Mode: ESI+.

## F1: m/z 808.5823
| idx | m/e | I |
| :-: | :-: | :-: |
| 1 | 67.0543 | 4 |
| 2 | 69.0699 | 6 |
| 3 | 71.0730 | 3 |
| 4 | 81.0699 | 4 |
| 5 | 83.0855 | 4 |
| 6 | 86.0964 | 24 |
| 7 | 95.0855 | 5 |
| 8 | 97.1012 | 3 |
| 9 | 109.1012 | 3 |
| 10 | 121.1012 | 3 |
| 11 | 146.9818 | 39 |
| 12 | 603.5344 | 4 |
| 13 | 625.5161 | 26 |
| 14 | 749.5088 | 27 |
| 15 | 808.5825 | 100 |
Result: C44H84NNaO8P+; most likely C44H84NO8P as [M+Na]+. No structure assigned. Class: Glycerophospholipids.
Annotated peaks: 67.0543: C5H7+ | 69.0699: C5H9+ | 81.0699: C6H9+ | 83.0855: C6H11+ | 86.0964: C5H12N+ | 95.0855: C7H11+ | 97.1012: C7H13+ | 109.1012: C8H13+ | 121.1012: C9H13+ | 146.9818: C2H5NaO4P+ | 603.5344: C39H71O4+ | 749.5088: C41H75NaO8P+ (loss of C3H9N) | 808.5825: C44H84NNaO8P+ (precursor)

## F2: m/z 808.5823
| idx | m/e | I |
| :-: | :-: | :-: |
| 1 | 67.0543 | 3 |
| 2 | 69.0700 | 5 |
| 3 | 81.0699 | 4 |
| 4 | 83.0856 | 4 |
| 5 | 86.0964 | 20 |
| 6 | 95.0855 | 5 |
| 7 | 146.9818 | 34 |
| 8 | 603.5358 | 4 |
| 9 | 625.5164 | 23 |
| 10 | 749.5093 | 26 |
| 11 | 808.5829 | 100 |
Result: C44H84NNaO8P+; most likely C44H84NO8P as [M+Na]+. No structure assigned. Class: Glycerophospholipids.
Annotated peaks: 67.0543: C5H7+ | 69.0700: C5H9+ | 81.0699: C6H9+ | 83.0856: C6H11+ | 86.0964: C5H12N+ | 95.0855: C7H11+ | 146.9818: C2H5NaO4P+ | 603.5358: C39H71O4+ | 749.5093: C41H75NaO8P+ (loss of C3H9N) | 808.5829: C44H84NNaO8P+ (precursor)

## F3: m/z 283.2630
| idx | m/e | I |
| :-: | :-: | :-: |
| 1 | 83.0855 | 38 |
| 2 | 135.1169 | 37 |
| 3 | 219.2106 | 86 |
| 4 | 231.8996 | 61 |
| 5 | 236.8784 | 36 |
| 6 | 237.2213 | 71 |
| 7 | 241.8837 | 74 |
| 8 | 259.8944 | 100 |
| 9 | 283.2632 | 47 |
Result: Composition C18H35O2+; not identified further. This scan alone may not settle the call.

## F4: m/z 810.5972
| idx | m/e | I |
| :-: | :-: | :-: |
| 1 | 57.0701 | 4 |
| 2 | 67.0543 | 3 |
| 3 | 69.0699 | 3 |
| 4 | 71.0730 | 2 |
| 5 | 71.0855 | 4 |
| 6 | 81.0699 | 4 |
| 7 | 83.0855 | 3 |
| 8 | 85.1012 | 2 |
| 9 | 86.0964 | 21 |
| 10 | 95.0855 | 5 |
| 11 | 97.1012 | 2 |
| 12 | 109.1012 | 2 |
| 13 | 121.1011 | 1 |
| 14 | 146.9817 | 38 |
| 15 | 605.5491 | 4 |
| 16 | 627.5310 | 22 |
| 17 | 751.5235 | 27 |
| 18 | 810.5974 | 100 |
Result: Losses from the precursor: C3H9N to 751.5235. Fragments with one fitting formula: 109.1012 C8H13+, 97.1012 C7H13+, 95.0855 C7H11+, 86.0964 C5H12N+, 85.1012 C6H13+, 83.0855 C6H11+, 81.0699 C6H9+, 71.0855 C5H11+, 69.0699 C5H9+, 67.0543 C5H7+, 57.0701 C4H9+. Commonly read as 86.0964 (leucine or isoleucine immonium), though other structures fit. No formula scored well. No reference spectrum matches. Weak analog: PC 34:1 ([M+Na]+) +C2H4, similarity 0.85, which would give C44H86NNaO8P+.

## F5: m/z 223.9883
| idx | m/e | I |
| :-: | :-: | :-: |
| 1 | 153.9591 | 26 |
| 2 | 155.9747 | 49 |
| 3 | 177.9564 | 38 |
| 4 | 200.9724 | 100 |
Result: Likely inorganic or metal-containing ion.

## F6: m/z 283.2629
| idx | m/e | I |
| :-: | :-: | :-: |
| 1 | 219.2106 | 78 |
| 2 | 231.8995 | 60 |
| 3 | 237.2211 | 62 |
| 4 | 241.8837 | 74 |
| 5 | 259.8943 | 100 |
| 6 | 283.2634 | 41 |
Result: Composition C18H35O2+; not identified further. This scan alone may not settle the call. Some main peaks are unassigned, so the spectrum may be mixed.

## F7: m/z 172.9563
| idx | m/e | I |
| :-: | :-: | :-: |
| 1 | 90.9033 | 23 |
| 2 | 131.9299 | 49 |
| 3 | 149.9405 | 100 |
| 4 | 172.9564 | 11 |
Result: Likely inorganic or metal-containing ion.

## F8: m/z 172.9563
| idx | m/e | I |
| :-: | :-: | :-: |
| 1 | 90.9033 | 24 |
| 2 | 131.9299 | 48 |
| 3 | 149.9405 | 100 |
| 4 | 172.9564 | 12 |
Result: Likely inorganic or metal-containing ion.

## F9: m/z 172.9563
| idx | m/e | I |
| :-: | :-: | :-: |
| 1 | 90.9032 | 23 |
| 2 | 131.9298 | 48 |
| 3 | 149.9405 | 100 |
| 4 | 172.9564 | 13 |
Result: Likely inorganic or metal-containing ion.

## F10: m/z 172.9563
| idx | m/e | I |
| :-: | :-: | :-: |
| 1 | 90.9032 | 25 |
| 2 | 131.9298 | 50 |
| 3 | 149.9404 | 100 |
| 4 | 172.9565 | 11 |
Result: Likely inorganic or metal-containing ion.

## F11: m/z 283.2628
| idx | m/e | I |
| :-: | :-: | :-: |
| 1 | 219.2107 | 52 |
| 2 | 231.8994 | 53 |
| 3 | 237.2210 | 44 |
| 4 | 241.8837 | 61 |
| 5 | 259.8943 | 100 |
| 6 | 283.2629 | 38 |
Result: Composition C18H35O2+; not identified further. This scan alone may not settle the call. Some main peaks are unassigned, so the spectrum may be mixed.

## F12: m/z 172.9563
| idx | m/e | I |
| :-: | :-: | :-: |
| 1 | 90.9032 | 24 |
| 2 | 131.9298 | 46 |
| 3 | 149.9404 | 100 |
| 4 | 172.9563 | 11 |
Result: Likely inorganic or metal-containing ion.

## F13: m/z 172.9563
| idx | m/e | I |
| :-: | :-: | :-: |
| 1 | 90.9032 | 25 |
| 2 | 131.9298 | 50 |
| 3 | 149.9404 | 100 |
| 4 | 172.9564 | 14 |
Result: Likely inorganic or metal-containing ion.

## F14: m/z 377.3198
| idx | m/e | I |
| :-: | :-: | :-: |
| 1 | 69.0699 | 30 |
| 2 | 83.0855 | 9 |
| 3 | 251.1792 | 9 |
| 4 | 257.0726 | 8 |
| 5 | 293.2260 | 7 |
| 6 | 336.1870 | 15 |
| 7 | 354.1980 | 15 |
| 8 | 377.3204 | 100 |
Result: Fragments with one fitting formula: 83.0855 C6H11+, 69.0699 C5H9+. No formula scored well. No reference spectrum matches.

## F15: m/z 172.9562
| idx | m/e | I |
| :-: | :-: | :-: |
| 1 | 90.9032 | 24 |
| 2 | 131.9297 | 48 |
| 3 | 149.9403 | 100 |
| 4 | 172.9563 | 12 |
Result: Likely inorganic or metal-containing ion.

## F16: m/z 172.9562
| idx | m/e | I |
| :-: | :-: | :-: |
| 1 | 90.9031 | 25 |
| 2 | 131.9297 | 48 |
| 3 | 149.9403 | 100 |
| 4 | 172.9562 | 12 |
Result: Likely inorganic or metal-containing ion.

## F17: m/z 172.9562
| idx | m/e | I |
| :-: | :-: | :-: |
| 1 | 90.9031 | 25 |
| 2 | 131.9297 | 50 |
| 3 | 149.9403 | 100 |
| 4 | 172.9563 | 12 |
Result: Likely inorganic or metal-containing ion.

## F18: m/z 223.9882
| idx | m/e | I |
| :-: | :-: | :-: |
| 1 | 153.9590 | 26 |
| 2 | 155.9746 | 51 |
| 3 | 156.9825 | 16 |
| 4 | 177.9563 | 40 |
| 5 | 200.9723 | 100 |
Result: Likely inorganic or metal-containing ion.

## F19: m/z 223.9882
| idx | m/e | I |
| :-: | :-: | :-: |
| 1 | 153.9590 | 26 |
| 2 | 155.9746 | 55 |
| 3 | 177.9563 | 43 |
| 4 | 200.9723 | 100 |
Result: Likely inorganic or metal-containing ion.

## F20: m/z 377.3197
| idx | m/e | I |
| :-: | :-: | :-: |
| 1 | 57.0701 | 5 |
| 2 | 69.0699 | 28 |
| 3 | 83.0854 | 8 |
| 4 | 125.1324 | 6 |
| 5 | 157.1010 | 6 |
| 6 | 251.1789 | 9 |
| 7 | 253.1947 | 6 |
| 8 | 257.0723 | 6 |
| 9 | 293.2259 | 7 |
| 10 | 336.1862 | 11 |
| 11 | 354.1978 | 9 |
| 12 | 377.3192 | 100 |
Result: Fragments with one fitting formula: 157.1010 C12H13+, 125.1324 C9H17+, 83.0854 C6H11+, 69.0699 C5H9+, 57.0701 C4H9+. No formula scored well. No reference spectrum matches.

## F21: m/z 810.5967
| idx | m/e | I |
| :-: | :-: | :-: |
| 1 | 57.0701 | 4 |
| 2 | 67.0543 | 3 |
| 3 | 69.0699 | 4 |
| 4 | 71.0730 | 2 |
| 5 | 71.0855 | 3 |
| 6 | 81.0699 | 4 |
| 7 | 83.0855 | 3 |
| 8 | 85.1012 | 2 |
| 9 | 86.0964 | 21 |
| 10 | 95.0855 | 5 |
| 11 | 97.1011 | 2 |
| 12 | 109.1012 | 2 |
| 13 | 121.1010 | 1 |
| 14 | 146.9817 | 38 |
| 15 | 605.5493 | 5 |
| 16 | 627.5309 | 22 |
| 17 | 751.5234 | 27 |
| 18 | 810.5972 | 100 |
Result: Losses from the precursor: C3H9N to 751.5234. Fragments with one fitting formula: 109.1012 C8H13+, 97.1011 C7H13+, 95.0855 C7H11+, 86.0964 C5H12N+, 85.1012 C6H13+, 83.0855 C6H11+, 81.0699 C6H9+, 71.0855 C5H11+, 69.0699 C5H9+, 67.0543 C5H7+, 57.0701 C4H9+. Commonly read as 86.0964 (leucine or isoleucine immonium), though other structures fit. No formula scored well. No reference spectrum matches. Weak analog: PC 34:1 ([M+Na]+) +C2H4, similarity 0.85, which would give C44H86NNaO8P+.

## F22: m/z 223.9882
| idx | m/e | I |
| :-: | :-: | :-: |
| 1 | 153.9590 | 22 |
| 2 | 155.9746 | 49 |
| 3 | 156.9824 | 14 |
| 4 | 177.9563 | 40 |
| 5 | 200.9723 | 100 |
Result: Likely inorganic or metal-containing ion.

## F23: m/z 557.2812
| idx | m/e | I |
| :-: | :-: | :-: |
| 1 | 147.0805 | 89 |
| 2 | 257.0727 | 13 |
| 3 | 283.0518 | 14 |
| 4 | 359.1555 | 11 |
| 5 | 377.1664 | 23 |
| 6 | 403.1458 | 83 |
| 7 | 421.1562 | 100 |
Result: Formula candidates: C34H38FN2O4+, score 0.74; C35H42O4P+, score 0.13; C25H41N4O10+, score 0.11. The first would be C34H37FN2O4 as [M+H]+. If C34H38FN2O4+: fragment formulas: 421.1562 C24H22FN2O4+, 403.1458 C24H20FN2O3+, 377.1664 C23H22FN2O2+, 359.1555 C23H20FN2O+, 283.0518 C15H8FN2O3+, 257.0727 C14H10FN2O2+, 147.0805 C10H11O+. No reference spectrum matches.

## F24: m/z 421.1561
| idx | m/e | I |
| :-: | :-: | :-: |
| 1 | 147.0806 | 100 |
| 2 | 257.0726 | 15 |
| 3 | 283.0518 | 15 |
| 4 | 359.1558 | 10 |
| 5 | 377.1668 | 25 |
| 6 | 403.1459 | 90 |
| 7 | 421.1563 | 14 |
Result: Losses from the precursor: H2O to 403.1459, CO2 to 377.1668. Formula candidates: C15H25N4O10+, score 0.66; C25H26O4P+, score 0.20; C26H26ClO3+, score 0.09. The first would be C15H24N4O10 as [M+H]+. If C15H25N4O10+: peaks explained: 403.1459 C15H23N4O9+, 377.1668 C14H25N4O8+, 359.1558 C14H23N4O7+, 283.0518 C6H11N4O9+, 257.0726 C5H13N4O8+, 147.0806 C10H11O+. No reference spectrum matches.

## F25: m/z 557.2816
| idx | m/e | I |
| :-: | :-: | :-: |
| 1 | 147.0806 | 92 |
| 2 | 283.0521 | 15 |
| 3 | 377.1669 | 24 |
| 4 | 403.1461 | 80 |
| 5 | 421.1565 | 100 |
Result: Formula candidates: C34H38FN2O4+, score 0.73; C25H41N4O10+, score 0.14; C35H42O4P+, score 0.12. The first would be C34H37FN2O4 as [M+H]+. If C34H38FN2O4+: assigned ions: 421.1565 C24H22FN2O4+, 403.1461 C24H20FN2O3+, 377.1669 C23H22FN2O2+, 283.0521 C15H8FN2O3+. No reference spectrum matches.
